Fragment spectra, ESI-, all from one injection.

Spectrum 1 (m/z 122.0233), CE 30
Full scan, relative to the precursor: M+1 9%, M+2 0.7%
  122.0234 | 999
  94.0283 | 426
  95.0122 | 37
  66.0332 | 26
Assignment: Ion C6H4NO2-, likely [M-H]- of C6H5NO2; structure open. RT 7.2 min.
Fragment ions: 66.0332 = C4H4N- (C2O2 lost) | 94.0283 = C5H4NO- (CO lost) | 95.0122 = C5H3O2- (HCN lost) | 122.0234 = precursor

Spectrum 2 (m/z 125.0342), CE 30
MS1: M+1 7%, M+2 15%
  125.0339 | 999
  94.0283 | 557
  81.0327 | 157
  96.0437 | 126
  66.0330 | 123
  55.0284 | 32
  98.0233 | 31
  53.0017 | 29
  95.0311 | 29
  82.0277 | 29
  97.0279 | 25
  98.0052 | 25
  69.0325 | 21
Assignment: Ion C5H5N2O2-, likely [M-H]- of C5H6N2O2; structure open. RT 7.2 min.

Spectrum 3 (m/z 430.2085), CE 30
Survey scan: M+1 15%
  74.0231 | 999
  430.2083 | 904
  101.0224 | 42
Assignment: Tentative formulas, best first: C20H32NO9- (score 0.66, explains 70%). If right, neutral C20H33NO9, [M-H]-. Assuming C20H32NO9-: assigned ions: 101.0224 C4H5O3-, 74.0231 C2H4NO2-. RT 7.2 min.

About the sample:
Organism: Mus musculus
Mass spectrometer: Thermo Q Exactive Orbitrap
Strain: C57BL/6
Method: negative mode
Time: day 21 after surgery
Treatment: unilateral ischemia-reperfusion (UIR)
Material: kidney
Sample: fg-4592(10 mg/kg): 10
Title: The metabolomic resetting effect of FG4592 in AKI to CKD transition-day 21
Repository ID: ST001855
